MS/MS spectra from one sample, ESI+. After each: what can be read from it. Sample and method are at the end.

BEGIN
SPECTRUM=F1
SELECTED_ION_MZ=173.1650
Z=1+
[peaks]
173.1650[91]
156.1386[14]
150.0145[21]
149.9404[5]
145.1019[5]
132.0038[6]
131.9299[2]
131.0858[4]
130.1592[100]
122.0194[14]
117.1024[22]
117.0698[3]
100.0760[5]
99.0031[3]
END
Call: By mass alone: 156.1386 C9H18NO+, 130.1592 C8H20N+, 117.1024 C5H13N2O+, 100.0760 C5H10NO+. No formula scored well. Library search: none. RT 7.2 min.

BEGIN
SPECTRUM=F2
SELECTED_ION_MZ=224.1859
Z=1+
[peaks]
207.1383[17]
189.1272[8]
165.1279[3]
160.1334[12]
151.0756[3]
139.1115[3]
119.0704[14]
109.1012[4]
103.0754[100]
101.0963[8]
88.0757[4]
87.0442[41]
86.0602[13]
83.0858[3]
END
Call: No formula scored well. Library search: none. RT 7.2 min.

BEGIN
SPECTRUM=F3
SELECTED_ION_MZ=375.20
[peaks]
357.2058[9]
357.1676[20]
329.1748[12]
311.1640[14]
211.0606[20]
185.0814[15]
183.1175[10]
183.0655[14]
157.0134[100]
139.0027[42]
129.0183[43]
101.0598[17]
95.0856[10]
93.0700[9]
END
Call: By mass alone: 157.0134 C6H5O5+, 129.0183 C5H5O4+, 101.0598 C5H9O2+, 95.0856 C7H11+, 93.0700 C7H9+. No formula scored well. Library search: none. RT 7.2 min.

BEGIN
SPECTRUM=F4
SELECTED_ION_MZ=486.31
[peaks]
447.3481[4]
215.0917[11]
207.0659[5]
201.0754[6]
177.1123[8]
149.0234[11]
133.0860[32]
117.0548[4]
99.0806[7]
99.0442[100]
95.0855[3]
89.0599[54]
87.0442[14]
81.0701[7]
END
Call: By mass alone: 133.0860 C6H13O3+, 99.0806 C6H11O+, 99.0442 C5H7O2+, 89.0599 C4H9O2+, 87.0442 C4H7O2+, 81.0701 C6H9+. No formula scored well. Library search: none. RT 7.2 min.

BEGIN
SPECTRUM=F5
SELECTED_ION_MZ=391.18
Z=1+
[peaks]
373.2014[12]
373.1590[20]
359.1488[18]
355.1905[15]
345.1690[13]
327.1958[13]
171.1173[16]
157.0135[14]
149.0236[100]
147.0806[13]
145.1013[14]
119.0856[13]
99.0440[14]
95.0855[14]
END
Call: By mass alone: 171.1173 C13H15+, 157.0135 C6H5O5+, 145.1013 C11H13+, 119.0856 C9H11+, 99.0440 C5H7O2+, 95.0855 C7H11+. No formula scored well. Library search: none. RT 7.3 min.

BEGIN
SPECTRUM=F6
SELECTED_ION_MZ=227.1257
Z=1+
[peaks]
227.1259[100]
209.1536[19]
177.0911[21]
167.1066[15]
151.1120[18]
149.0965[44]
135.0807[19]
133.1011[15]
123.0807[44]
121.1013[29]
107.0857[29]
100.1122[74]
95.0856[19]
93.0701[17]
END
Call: No formula scored well. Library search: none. RT 7.3 min.

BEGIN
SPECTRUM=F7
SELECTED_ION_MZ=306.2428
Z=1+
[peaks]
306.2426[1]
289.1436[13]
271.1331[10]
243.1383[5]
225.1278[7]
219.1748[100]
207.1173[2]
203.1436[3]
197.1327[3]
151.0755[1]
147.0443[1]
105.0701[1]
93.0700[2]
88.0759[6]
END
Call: By mass alone: 88.0759 C4H10NO+. No formula scored well. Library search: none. RT 7.3 min.

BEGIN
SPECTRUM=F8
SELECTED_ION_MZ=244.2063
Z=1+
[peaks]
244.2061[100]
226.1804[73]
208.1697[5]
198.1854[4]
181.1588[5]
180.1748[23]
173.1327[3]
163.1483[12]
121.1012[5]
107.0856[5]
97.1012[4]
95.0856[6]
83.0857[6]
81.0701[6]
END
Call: By mass alone: 163.1483 C12H19+, 121.1012 C9H13+, 107.0856 C8H11+, 97.1012 C7H13+, 95.0856 C7H11+, 83.0857 C6H11+, 81.0701 C6H9+. No formula scored well. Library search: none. RT 7.3 min.

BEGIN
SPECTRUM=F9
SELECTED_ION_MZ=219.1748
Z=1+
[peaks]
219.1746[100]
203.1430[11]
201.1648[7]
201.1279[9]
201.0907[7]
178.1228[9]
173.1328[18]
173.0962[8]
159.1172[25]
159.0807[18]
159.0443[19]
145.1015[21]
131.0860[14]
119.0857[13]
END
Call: By mass alone: 173.1328 C13H17+, 159.1172 C12H15+, 145.1015 C11H13+, 131.0860 C10H11+, 119.0857 C9H11+. No formula scored well. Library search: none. RT 7.4 min.

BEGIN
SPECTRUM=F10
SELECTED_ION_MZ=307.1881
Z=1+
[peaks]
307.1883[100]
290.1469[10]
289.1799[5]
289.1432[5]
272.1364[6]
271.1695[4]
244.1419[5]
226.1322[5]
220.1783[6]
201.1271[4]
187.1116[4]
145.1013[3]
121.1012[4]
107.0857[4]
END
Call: By mass alone: 121.1012 C9H13+, 107.0857 C8H11+. No formula scored well. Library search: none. RT 7.4 min.

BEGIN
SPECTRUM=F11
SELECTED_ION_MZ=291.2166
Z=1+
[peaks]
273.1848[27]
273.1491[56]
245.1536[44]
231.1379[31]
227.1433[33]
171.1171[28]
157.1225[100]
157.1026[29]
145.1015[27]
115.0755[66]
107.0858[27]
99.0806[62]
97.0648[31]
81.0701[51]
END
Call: By mass alone: 157.1225 C9H17O2+, 115.0755 C6H11O2+, 99.0806 C6H11O+, 81.0701 C6H9+. No formula scored well. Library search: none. RT 7.4 min.

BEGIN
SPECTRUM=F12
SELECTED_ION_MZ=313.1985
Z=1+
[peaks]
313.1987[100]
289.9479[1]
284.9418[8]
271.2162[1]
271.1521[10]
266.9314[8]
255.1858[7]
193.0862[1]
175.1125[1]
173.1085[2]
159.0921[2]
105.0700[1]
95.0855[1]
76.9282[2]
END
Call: By mass alone: 159.0921 C10H11N2+, 105.0700 C8H9+, 95.0855 C7H11+. No formula scored well. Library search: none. RT 7.4 min.

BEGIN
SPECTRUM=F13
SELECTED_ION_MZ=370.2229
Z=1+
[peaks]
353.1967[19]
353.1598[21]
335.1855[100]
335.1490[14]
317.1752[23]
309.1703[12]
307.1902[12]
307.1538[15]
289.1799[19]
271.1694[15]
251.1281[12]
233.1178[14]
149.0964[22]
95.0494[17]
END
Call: By mass alone: 149.0964 C10H13O+, 95.0494 C6H7O+. No formula scored well. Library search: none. RT 7.4 min.

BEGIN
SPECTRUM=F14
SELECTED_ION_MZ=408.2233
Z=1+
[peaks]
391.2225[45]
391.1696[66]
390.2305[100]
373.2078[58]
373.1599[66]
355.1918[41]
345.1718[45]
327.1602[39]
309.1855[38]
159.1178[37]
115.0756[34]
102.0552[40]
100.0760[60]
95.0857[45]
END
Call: By mass alone: 115.0756 C6H11O2+, 102.0552 C4H8NO2+, 100.0760 C5H10NO+, 95.0857 C7H11+. No formula scored well. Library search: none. RT 7.4 min.

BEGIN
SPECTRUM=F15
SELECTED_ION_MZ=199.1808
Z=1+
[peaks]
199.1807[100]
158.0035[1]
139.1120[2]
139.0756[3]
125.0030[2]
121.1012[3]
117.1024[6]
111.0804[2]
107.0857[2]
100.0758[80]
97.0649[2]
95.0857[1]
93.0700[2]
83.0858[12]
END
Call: By mass alone: 117.1024 C5H13N2O+, 100.0758 C5H10NO+, 83.0858 C6H11+. No formula scored well. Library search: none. RT 7.5 min.

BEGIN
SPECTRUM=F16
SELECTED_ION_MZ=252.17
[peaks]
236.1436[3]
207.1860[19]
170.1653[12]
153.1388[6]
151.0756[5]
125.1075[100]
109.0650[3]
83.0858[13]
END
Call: By mass alone: 170.1653 C9H20N3+, 153.1388 C9H17N2+, 151.0756 C9H11O2+, 125.1075 C7H13N2+, 83.0858 C6H11+. No formula scored well. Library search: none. RT 7.5 min.

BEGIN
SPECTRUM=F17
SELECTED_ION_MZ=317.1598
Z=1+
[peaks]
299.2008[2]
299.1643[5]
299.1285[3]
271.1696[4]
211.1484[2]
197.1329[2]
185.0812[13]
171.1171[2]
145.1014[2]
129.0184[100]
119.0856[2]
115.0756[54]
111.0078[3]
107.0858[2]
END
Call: By mass alone: 129.0184 C5H5O4+, 115.0756 C6H11O2+. No formula scored well. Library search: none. RT 7.6 min.

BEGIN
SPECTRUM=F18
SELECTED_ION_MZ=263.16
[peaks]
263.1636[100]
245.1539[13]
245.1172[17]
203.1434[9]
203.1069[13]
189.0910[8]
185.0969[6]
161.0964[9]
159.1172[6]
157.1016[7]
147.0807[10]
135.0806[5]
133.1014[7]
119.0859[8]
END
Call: By mass alone: 159.1172 C12H15+, 157.1016 C12H13+. No formula scored well. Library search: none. RT 7.6 min.

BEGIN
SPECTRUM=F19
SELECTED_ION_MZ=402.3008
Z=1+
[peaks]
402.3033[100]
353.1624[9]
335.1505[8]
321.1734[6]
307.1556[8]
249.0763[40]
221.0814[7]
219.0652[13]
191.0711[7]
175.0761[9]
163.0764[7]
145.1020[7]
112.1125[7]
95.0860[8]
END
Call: By mass alone: 112.1125 C7H14N+, 95.0860 C7H11+. No formula scored well. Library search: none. RT 7.6 min.

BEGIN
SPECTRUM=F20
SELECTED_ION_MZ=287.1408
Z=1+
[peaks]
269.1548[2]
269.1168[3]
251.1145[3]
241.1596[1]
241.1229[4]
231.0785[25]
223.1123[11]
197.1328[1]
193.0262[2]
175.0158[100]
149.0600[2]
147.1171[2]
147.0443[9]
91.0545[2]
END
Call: No formula scored well. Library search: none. RT 7.6 min.

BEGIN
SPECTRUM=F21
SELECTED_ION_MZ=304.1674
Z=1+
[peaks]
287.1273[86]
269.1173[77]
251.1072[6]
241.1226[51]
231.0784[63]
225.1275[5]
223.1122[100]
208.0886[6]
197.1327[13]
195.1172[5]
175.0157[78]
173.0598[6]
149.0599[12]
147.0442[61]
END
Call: No formula scored well. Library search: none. RT 7.6 min.

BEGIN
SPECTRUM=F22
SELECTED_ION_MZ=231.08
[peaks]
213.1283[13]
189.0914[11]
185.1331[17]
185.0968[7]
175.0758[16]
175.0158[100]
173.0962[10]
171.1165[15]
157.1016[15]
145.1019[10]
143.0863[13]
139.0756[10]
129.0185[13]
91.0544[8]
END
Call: By mass alone: 157.1016 C12H13+, 139.0756 C8H11O2+, 91.0544 C7H7+. No formula scored well. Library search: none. RT 7.6 min.

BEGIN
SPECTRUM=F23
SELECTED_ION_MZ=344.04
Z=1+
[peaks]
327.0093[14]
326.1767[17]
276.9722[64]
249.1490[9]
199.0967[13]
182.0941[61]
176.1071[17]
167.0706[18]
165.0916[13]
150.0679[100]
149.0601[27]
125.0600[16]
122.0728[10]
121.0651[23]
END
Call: By mass alone: 125.0600 C7H9O2+, 121.0651 C8H9O+. No formula scored well. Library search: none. RT 7.6 min.

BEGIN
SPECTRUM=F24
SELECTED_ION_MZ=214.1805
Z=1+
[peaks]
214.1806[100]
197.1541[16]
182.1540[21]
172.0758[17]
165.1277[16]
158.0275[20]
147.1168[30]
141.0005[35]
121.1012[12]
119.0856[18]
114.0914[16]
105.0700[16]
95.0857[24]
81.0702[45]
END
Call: By mass alone: 114.0914 C6H12NO+, 95.0857 C7H11+, 81.0702 C6H9+. No formula scored well. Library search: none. RT 7.7 min.

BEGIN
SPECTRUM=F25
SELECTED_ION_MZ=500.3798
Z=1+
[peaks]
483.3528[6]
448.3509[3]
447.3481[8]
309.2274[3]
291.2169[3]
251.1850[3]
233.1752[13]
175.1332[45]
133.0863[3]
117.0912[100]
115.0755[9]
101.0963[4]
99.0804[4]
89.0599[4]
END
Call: By mass alone: 117.0912 C6H13O2+, 115.0755 C6H11O2+. No formula scored well. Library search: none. RT 7.7 min.

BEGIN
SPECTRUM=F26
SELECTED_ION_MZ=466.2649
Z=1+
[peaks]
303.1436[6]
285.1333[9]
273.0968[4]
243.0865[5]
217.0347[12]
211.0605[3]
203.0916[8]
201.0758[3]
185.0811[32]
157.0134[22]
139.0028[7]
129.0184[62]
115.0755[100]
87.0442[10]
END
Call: By mass alone: 157.0134 C6H5O5+, 129.0184 C5H5O4+, 115.0755 C6H11O2+, 87.0442 C4H7O2+. No formula scored well. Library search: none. RT 7.7 min.

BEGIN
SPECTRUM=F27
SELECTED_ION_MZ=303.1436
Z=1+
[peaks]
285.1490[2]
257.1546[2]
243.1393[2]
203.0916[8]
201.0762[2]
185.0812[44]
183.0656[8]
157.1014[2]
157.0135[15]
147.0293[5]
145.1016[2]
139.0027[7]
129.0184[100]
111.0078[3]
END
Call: By mass alone: 157.0135 C6H5O5+, 129.0184 C5H5O4+. No formula scored well. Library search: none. RT 7.7 min.

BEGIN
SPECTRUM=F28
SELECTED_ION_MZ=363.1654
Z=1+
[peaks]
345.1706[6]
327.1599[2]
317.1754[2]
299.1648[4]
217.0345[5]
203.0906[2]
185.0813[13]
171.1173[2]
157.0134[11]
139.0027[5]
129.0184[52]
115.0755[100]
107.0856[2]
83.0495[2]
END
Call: By mass alone: 157.0134 C6H5O5+, 129.0184 C5H5O4+, 115.0755 C6H11O2+. No formula scored well. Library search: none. RT 7.7 min.

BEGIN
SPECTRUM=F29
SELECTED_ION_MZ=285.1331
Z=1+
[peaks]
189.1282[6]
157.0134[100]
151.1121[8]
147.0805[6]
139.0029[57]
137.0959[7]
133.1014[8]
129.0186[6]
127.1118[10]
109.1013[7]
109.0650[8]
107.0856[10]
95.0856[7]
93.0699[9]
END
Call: By mass alone: 157.0134 C6H5O5+, 151.1121 C10H15O+, 137.0959 C9H13O+, 133.1014 C10H13+, 129.0186 C5H5O4+, 127.1118 C8H15O+, 109.1013 C8H13+, 109.0650 C7H9O+, 107.0856 C8H11+, 95.0856 C7H11+, 93.0699 C7H9+. No formula scored well. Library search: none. RT 7.8 min.

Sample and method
Source given for the study: environmental samples
Instrument: Q Exactive
Material: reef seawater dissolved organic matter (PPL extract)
Setting: coral reef, Moorea
Extract: solid-phase extraction (PPL)
Study: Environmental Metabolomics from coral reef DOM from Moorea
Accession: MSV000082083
